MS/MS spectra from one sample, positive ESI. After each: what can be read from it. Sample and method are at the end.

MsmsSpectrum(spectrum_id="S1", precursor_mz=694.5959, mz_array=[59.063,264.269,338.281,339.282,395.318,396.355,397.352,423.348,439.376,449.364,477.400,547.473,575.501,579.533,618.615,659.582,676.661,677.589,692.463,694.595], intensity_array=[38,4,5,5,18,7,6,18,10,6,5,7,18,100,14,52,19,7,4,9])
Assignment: Ion formula probably C42H80NO6+. Retention 518 s.
Annotated peaks: 264.269 C18H34N+; 395.318 C24H43O4+; 423.348 C26H47O4+; 439.376 C27H51O4+; 449.364 C28H49O4+; 547.473 C35H63O4+; 575.501 C37H67O4+; 579.533 C37H71O4+; 659.582 C42H77NO4+•; 694.595 precursor

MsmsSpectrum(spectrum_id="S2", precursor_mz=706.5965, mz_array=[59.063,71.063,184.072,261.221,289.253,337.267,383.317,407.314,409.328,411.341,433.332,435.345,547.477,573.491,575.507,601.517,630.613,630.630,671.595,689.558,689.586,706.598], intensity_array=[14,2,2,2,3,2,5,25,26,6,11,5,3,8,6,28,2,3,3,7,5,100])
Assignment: Ion formula probably C43H80NO6+. Retention 518 s.
Annotated peaks: 261.221 C18H29O+; 289.253 C20H33O+; 383.317 C23H43O4+; 407.314 C25H43O4+; 433.332 C27H45O4+; 435.345 C27H47O4+; 601.517 C39H69O4+; 706.598 precursor

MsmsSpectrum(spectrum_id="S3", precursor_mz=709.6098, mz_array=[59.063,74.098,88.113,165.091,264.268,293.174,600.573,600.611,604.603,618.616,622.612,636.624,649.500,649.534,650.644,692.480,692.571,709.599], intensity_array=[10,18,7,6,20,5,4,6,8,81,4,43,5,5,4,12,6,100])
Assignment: Ion formula probably C42H81N2O6+. Another ion of the same compound would help confirm this. Retention 520 s.
Annotated peaks: 88.113 C5H14N+; 165.091 C10H13O2+; 264.268 C18H34N+; 293.174 C17H25O4+; 600.573 C40H74NO2+; 600.611 C41H78NO+; 604.603 C40H78NO2+; 618.616 C41H80NO2+ (loss of CHNO4); 622.612 C40H80NO3+ (loss of C2HNO3)

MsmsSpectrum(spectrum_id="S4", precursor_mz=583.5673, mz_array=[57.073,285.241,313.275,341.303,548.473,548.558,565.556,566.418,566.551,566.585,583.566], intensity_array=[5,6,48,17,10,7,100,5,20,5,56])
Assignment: Mass differences fit H2O to 565.556. Formula candidates: C37H75O4+ (45% of fragment height). If right, neutral C37H74O4, [M+H]+. Assuming C37H75O4+: assigned ions: 565.556 C37H73O3+, 341.303 C21H41O3+, 313.275 C19H37O3+, 285.241 C17H33O3+. Retention 533 s.

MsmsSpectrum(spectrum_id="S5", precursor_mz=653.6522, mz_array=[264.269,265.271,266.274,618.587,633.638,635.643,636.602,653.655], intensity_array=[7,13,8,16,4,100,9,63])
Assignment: Mass differences fit H2O to 635.643. Formula candidates: C41H85N2O3+ (32% of fragment height). If right, neutral C41H84N2O3, [M+H]+. Assuming C41H85N2O3+: peaks explained: 635.643 C41H83N2O2+, 264.269 C18H34N+. Retention 537 s.

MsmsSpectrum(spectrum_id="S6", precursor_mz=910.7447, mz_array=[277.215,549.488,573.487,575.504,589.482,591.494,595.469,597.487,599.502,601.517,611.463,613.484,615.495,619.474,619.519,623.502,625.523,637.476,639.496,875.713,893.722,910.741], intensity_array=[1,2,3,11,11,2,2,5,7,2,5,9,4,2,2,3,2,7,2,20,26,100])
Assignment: Mass differences fit NH3 to 893.722, H2O + NH3 to 875.713. Retention 544 s.

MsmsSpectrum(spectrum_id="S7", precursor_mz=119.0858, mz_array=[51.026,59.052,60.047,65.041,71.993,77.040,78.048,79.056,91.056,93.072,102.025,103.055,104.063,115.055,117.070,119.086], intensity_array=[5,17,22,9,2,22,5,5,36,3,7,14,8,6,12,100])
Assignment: Ion formula C9H11+; adduct and structure open. May be an in-source fragment. Retention 544 s.

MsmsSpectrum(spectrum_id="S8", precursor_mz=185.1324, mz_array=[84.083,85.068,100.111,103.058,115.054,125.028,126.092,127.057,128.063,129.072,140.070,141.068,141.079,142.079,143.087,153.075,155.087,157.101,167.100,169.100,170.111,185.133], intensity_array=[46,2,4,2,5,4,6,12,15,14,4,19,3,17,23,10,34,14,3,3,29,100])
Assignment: Ion formula probably C14H17+. Retention 545 s.

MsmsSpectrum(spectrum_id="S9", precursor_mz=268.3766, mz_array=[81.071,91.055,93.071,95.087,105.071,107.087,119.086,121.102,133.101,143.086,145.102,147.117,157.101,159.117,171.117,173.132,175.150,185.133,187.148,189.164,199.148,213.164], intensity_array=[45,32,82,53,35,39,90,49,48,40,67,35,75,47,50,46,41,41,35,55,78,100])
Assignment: Unassigned. Retention 546 s.

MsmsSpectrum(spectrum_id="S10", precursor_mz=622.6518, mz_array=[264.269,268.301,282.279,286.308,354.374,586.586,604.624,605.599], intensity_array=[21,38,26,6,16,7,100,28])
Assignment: Ion formula probably C41H84NO2+. This scan alone may not settle the call. Retention 550 s.

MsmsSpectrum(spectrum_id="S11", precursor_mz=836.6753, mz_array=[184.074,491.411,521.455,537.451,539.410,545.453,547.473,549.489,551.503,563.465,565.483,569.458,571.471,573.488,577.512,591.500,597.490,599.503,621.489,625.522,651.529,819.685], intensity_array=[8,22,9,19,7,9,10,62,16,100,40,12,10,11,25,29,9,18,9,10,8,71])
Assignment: Ion formula probably C53H90NO6+. Retention 555 s.
Annotated peaks: 491.411 C31H55O4+; 521.455 C33H61O4+; 537.451 C33H61O5+; 539.410 C35H55O4+; 545.453 C35H61O4+; 547.473 C35H63O4+; 549.489 C35H65O4+; 551.503 C35H67O4+; 563.465 C35H63O5+; 565.483 C35H65O5+; 569.458 C37H61O4+; 571.471 C37H63O4+; 573.488 C37H65O4+; 591.500 C37H67O5+; 597.490 C39H65O4+; 599.503 C39H67O4+; 621.489 C41H65O4+; 625.522 C41H69O4+

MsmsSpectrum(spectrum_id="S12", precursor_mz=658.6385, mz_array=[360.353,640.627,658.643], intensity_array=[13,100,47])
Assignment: Mass differences fit H2O to 640.627. Formula candidates: C40H84NO5+ (67% of fragment height). Retention 557 s.

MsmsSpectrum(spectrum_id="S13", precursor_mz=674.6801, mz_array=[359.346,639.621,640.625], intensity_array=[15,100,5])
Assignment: Reads as inorganic or metal-containing ion. Retention 557 s.

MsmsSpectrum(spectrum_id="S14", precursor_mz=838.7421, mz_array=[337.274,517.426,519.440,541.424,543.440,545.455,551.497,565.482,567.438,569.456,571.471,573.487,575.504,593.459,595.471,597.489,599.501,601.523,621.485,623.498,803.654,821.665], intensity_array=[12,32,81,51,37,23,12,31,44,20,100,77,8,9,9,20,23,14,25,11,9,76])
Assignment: Ion formula probably C51H98NO7+. The selected precursor is its M+2 isotope peak. Retention 563 s.

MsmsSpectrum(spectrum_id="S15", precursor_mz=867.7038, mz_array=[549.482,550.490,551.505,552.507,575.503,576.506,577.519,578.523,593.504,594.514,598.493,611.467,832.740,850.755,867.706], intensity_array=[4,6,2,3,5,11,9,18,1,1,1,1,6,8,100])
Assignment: Ion formula probably C53H96NaO7+. Retention 566 s.
Annotated peaks: 549.482 C33H66NaO4+; 611.467 C37H64NaO5+; 867.706 precursor

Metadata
Source: Mus musculus
This injection: material: liver; method: QTOF positive mode; medium: high fat diet for 10 weeks; genotype: knockout
Data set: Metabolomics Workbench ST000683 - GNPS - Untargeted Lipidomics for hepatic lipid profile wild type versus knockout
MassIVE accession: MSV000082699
